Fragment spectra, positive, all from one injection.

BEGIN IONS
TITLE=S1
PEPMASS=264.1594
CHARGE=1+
83.084 42
122.059 27 C7H8NO+
140.034 550 C6H6NO3+
154.050 51 C7H8NO3+
159.816 42
166.048 92
168.064 48
180.064 79 C9H10NO3+ (C6H12 lost)
182.079 177
196.095 79
208.094 34
218.040 24
264.159 999 C15H22NO3+ (precursor)
END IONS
Tentative composition C15H22NO3+. A better scan would help confirm this. Estimated probability 0.87. It comes off at 13.5 min.
Chance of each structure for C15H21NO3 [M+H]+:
  Pyridoxatin, C=CC1CC(C)CC(C)C1c1c(O)ccn(O)c1=O (11%)
  none of these (89%)

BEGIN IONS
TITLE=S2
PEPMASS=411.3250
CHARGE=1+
55.054 999 C4H7+
69.069 484 C5H9+
96.023 118
119.087 288
145.101 189 C11H13+
173.096 541 C12H13O+
174.098 191
187.111 462 C13H15O+
191.107 531 C12H15O2+
213.126 283
222.756 135
223.851 35
224.120 222
333.105 279
END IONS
Tentative composition C28H43O2+. Estimated probability 0.85. It comes off at 13.5 min.
Chance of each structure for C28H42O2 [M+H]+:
  CC(C)=C(C)CCC(C)C1CCC2C3=CC(O)C4=CC(=O)CCC4(C)C3CCC21C (11%)
  (6alpha,22E)-6-Hydroxy-4,7,22-ergostatrien-3-one, CC(C)C(C)C=CC(C)C1CCC2C3=CC(O)C4=CC(=O)CCC4(C)C3CCC21C (8%)
  2,4,6-tris(4-methylcyclohexyl)benzoic acid, CC1CCC(c2cc(C3CCC(C)CC3)c(C(=O)O)c(C3CCC(C)CC3)c2)CC1 (5%)
  none of these (76%)

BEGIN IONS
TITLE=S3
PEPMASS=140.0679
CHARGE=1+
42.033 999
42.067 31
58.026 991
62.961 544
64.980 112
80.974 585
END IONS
Tentative composition C5H11NNaO2+. A better scan would help confirm this. It comes off at 13.5 min.

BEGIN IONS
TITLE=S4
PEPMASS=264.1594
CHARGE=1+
42.033 363 C2H4N+
55.018 494 C3H3O+
55.053 102
58.028 100 C2H4NO+
69.068 71
78.033 55 C5H4N+
82.950 84
83.084 357 C6H11+
85.027 69 C4H5O2+
86.022 227
95.037 167 C5H5NO+•
96.006 94
108.043 85
136.036 400
140.034 999 C6H6NO3+
148.038 65
235.111 215
246.184 118
END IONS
Tentative composition C15H22NO3+. Estimated probability 0.72. It comes off at 13.6 min.
Chance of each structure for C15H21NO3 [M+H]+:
  Pyridoxatin, C=CC1CC(C)CC(C)C1c1c(O)ccn(O)c1=O (34%)
  none of these (66%)

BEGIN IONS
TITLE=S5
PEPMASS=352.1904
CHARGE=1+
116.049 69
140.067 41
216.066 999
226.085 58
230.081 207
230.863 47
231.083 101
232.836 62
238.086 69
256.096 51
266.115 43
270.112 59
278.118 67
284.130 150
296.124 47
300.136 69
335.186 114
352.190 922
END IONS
The ion is C22H26NO3+. A better scan would help confirm this. It comes off at 13.5 min.

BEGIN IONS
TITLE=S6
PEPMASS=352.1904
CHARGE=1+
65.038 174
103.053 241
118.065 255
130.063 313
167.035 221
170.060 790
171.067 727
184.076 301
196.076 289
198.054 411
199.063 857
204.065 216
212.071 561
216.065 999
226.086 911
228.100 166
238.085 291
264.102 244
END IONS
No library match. Formula: undetermined. By mass alone: 118.065 C8H8N+, 65.038 C5H5+. It comes off at 13.5 min.

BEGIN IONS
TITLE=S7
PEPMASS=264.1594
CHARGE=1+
42.032 261
55.016 425
55.055 122 C4H7+
67.017 206 C4H3O+
67.040 96
68.013 693 C3H2NO+
80.051 90
94.063 379
95.037 596 C5H5NO+•
98.022 268
108.056 127 C7H8O+•
122.023 290 C6H4NO2+
123.031 525 C6H5NO2+•
123.066 181
136.038 567
140.035 999 C6H6NO3+
141.038 300
176.070 318 C10H10NO2+ (C5H12O lost)
END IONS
Ion C15H22NO3+, likely [M+H]+ of C15H21NO3; structure open. A better scan would help confirm this. Estimated probability 0.91. It comes off at 13.5 min.
Chance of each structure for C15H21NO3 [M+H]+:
  Pyridoxatin, C=CC1CC(C)CC(C)C1c1c(O)ccn(O)c1=O (35%)
  CC1CCC2C(C1)c1c(ccn(O)c1=O)OC2(C)C (10%)
  C=C(C)C1CCC(C)CC1c1c(O)ccn(O)c1=O (7%)
  CC1CC(C)C2c3c(ccn(O)c3=O)OC(C)C2C1 (in silico) (4%)
  none of these (44%)

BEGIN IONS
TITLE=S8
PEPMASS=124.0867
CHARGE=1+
40.018 71 C2H2N+ (C4H8N2 lost)
42.033 999 C2H4N+ (C4H6N2 lost)
79.041 116 C5H5N+•
83.060 163 C4H7N2+ (C2H3N lost)
END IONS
Likely 3,3'-Iminobispropanenitrile, N#CCCNCCC#N (C6H9N3, [M+H]+). Estimated probability 0.72. It comes off at 13.6 min.
Chance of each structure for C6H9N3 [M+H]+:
  3,3'-Iminobispropanenitrile, N#CCCNCCC#N (72%)
  2,5-dimethylpyrimidin-4-amine, Cc1ncc(C)c(N)n1 (13%)
  none of these (15%)

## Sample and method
Sample origin: Aspergillus section Flavi
MS platform: Agilent Quadrupole Time-of-Flight LC/MS
Sample metadata: material: agar culture plugs; time: 7 days; extract: isopropanol:ethyl acetate (1:3) with 1% formic acid; medium: Czapek yeast agar (CYA)
Data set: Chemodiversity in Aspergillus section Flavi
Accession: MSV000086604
